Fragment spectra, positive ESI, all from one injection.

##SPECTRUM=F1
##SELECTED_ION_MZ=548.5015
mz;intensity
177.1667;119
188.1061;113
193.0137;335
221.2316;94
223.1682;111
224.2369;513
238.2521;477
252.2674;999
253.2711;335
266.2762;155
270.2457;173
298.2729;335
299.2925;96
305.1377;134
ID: A weak lead: Cer 35:3;O2, C35H65NO3, [M+H]+. This scan alone may not settle the call. Eluted at 10.8 min.

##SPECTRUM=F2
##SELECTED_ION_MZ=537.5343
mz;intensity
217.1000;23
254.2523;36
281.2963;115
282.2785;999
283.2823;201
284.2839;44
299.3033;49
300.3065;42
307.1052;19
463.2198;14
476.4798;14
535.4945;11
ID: [M+H]+ of C34H68N2O2; a weak lead is N-[2-(hexadecanoylamino)ethyl]hexadecanamide, CCCCCCCCCCCCCCCC(=O)NCCNC(=O)CCCCCCCCCCCCCCC or something close to it. Class: Fatty Acyls. This scan alone may not settle the call. Eluted at 11.4 min.
Chance of each structure for C34H68N2O2 [M+H]+: N-[2-(hexadecanoylamino)ethyl]hexadecanamide, CCCCCCCCCCCCCCCC(=O)NCCNC(=O)CCCCCCCCCCCCCCC, p=0.53 | none of these, p=0.47

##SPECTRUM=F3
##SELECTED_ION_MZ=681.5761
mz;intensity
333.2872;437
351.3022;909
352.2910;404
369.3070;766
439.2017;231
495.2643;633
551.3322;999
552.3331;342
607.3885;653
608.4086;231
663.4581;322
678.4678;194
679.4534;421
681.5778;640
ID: Ion formula probably C40H77N2O6+. This scan alone may not settle the call. Much of the strong signal is not assigned to this ion. Eluted at 11.7 min.

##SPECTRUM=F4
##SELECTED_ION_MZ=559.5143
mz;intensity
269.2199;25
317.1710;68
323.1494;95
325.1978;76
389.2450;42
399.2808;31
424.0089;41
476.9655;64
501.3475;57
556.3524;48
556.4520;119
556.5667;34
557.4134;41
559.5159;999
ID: Ion formula probably C34H68N2NaO2+. This ion alone may not settle the call. Eluted at 11.5 min.

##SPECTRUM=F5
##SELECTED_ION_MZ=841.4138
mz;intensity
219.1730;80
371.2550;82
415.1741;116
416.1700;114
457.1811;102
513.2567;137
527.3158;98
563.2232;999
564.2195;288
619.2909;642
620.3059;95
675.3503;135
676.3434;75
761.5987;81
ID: Ion formula probably C49H61O12+. Class: Carboxylic acids and derivatives. This scan alone may not settle the call. Eluted at 10.8 min.

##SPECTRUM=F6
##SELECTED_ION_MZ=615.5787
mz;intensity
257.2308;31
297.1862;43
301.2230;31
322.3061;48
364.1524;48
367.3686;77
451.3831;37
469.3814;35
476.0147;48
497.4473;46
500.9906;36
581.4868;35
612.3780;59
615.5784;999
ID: Ion formula probably C38H76N2NaO2+. This ion alone may not settle the call. Eluted at 11.6 min.

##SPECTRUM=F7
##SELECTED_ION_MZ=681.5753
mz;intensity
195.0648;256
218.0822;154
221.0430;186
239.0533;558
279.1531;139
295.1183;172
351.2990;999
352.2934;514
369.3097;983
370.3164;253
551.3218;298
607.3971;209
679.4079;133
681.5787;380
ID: Fragment formulas: 369.3097 C21H41N2O3+, 351.2990 C21H39N2O2+. Ion formula probably C40H77N2O6+. Eluted at 11.0 min.

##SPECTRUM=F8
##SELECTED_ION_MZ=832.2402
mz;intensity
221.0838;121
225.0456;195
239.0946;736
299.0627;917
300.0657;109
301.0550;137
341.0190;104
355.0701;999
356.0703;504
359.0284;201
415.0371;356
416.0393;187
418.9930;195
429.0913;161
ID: Likely siloxane background ion. Eluted at 11.5 min.

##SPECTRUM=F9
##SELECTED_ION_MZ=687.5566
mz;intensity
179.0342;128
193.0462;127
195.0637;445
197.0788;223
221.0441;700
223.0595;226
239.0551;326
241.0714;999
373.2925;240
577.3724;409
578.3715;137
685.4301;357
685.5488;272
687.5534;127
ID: Fragment formulas: 241.0714 C11H13O6+, 239.0551 C11H11O6+, 223.0595 C11H11O5+, 221.0441 C11H9O5+, 179.0342 C9H7O4+. Ion formula probably C43H75O6+. Eluted at 11.0 min.

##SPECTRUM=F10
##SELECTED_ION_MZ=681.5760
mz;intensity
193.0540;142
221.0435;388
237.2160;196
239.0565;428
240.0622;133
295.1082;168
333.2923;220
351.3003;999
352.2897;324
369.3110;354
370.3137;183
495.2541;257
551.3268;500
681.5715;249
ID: Peaks explained: 351.3003 C21H39N2O2+, 221.0435 C11H9O5+. Ion formula probably C40H77N2O6+. Eluted at 11.0 min.

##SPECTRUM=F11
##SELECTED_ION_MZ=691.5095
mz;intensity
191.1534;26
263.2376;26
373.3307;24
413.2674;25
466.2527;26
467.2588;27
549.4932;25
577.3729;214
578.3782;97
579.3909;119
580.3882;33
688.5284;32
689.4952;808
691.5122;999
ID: Ion formula probably C39H72NaO8+. This ion alone may not settle the call. Eluted at 11.1 min.

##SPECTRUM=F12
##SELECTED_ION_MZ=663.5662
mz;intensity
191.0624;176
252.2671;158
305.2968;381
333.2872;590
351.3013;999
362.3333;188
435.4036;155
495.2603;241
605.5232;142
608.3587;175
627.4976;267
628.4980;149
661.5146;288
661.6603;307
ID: Peaks explained: 605.5232 C37H69N2O4+, 351.3013 C21H39N2O2+. Ion formula probably C40H75N2O5+. Much of the strong signal is not assigned to this ion. Eluted at 11.1 min.

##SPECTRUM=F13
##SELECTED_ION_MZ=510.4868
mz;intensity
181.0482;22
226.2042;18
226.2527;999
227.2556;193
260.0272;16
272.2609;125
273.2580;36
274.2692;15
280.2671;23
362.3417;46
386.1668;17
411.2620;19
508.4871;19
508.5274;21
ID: Tentative formulas, best first: C32H64NO3+ (29% of fragment height). Eluted at 10.9 min.

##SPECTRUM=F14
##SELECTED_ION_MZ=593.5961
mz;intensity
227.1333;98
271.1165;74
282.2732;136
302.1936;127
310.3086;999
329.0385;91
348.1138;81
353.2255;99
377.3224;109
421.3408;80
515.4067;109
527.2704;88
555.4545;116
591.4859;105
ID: [M+H]+ of C38H76N2O2; a weak lead is CCCCCCCCCCCCCCCCCC(=O)NCCNC(=O)CCCCCCCCCCCCCCCCC or something close to it. Eluted at 11.5 min.
Chance of each structure for C38H76N2O2 [M+H]+: CCCCCCCCCCCCCCCCCC(=O)NCCNC(=O)CCCCCCCCCCCCCCCCC, p=0.70 | none of these, p=0.30

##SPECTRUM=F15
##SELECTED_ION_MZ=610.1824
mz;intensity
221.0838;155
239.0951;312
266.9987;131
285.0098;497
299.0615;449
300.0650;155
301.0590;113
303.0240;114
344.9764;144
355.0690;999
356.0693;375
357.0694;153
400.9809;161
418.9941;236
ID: Likely siloxane background ion. Eluted at 11.2 min.

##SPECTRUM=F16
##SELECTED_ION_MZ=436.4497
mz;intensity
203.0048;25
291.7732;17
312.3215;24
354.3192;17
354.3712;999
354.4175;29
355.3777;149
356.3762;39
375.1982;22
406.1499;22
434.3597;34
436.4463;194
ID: Composition C29H58NO+; not identified further. This scan alone may not settle the call. Eluted at 11.2 min.

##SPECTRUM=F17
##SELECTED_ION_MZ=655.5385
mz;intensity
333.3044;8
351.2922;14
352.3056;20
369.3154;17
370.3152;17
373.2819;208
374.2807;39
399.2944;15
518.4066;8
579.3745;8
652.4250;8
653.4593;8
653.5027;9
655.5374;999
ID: Ion formula probably C41H71N2O4+. This scan alone may not settle the call. Eluted at 11.2 min.

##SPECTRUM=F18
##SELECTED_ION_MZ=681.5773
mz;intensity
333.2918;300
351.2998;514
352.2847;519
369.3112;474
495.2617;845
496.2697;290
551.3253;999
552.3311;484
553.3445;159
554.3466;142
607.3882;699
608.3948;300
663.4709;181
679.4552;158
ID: Ion formula probably C40H77N2O6+. Much of the strong signal is not assigned to this ion. Eluted at 11.6 min.

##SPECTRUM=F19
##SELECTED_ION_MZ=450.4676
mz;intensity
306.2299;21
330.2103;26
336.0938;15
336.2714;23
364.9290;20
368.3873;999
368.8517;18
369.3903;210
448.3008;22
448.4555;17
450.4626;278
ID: Likely formula C30H59NO ([M+H]+, ion C30H60NO+). Eluted at 11.5 min.

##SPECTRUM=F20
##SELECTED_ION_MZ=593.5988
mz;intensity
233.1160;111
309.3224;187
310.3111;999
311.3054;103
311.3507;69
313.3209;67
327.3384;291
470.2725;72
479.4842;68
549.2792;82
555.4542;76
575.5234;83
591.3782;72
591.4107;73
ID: [M+H]+ of C38H76N2O2; a weak lead is CCCCCCCCCCCCCCCCCC(=O)NCCNC(=O)CCCCCCCCCCCCCCCCC or something close to it. Eluted at 11.5 min.
Chance of each structure for C38H76N2O2 [M+H]+: CCCCCCCCCCCCCCCCCC(=O)NCCNC(=O)CCCCCCCCCCCCCCCCC, p=0.58 | CC(C)CCCCCCCCCCCCCCC(=O)NCCNC(=O)CCCCCCCCCCCCCCC(C)C, p=0.03 | none of these, p=0.39

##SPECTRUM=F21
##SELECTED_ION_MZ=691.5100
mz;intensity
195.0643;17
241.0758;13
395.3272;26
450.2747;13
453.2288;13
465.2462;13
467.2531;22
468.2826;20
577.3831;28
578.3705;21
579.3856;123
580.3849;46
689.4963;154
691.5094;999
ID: Ion formula probably C39H72NaO8+. This ion alone may not settle the call. Eluted at 11.0 min.

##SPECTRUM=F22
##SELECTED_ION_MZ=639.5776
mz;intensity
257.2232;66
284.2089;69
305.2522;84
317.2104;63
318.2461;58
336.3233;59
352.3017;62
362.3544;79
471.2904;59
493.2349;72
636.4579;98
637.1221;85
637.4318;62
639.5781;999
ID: Ion formula probably C40H76N2NaO2+. This ion alone may not settle the call. Eluted at 11.3 min.

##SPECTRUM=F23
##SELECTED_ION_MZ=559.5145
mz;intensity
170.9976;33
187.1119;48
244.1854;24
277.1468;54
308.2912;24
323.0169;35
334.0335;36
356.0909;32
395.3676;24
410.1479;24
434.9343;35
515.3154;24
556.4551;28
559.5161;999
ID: Ion formula probably C34H68N2NaO2+. This ion alone may not settle the call. Eluted at 11.3 min.

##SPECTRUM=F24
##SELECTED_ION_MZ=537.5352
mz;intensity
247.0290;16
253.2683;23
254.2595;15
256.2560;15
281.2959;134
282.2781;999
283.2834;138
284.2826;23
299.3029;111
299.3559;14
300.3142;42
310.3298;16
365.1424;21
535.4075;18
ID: Assigned ions: 282.2781 C18H36NO+, 281.2959 C18H37N2+. [M+H]+ of C34H68N2O2; a weak lead is N-[2-(hexadecanoylamino)ethyl]hexadecanamide, CCCCCCCCCCCCCCCC(=O)NCCNC(=O)CCCCCCCCCCCCCCC or something close to it. Class: Fatty Acyls. Eluted at 11.4 min.
Chance of each structure for C34H68N2O2 [M+H]+: N-[2-(hexadecanoylamino)ethyl]hexadecanamide, CCCCCCCCCCCCCCCC(=O)NCCNC(=O)CCCCCCCCCCCCCCC, p=0.67 | none of these, p=0.33

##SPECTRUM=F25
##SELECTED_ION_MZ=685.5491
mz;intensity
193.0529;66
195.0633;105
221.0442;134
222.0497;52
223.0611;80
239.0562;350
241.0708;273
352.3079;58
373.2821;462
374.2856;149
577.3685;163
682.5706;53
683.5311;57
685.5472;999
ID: Composition C40H74N2NaO5+; not identified further. This scan alone may not settle the call. Eluted at 11.1 min.
Chance of each structure for C40H74N2O5 [M+Na]+: Cepaciamide A, CCCCCCCCCCCCCC(CC(=O)NC1CCCNC1=O)OC(=O)C(O)CCC1CC1CCCCCCCCCCCC, p=0.13 | CCCCCCCCCCCCCC(CC(=O)NC1CCCNC1=O)OC(=O)C(O)CCCCCCCCC1CC1CCCCCC, p=0.09 | none of these, p=0.78

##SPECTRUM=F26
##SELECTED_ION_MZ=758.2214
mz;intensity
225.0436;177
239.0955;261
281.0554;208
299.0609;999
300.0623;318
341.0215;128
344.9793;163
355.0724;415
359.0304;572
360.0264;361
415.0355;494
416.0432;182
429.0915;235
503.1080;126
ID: Likely siloxane background ion. Eluted at 11.1 min.

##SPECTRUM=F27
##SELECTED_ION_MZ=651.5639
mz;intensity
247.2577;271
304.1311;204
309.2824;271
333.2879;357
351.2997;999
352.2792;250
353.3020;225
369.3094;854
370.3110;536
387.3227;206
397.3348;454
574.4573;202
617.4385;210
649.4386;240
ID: Ion formula probably C39H75N2O5+. This scan alone may not settle the call. Eluted at 10.8 min.

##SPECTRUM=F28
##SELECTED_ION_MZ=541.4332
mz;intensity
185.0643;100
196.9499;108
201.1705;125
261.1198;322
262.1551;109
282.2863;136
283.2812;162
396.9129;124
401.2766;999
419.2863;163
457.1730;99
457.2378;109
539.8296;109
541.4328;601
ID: Ion formula probably C30H63NaO4P+. This scan alone may not settle the call. Eluted at 11.1 min.

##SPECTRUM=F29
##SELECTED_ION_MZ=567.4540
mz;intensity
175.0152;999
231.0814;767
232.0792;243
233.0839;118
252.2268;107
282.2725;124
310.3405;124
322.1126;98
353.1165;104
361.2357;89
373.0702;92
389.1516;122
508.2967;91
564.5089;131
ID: Ion formula probably C36H64KO2+. This ion alone may not settle the call. Eluted at 11.2 min.

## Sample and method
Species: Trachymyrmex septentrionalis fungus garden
Acquired on: maXis
Run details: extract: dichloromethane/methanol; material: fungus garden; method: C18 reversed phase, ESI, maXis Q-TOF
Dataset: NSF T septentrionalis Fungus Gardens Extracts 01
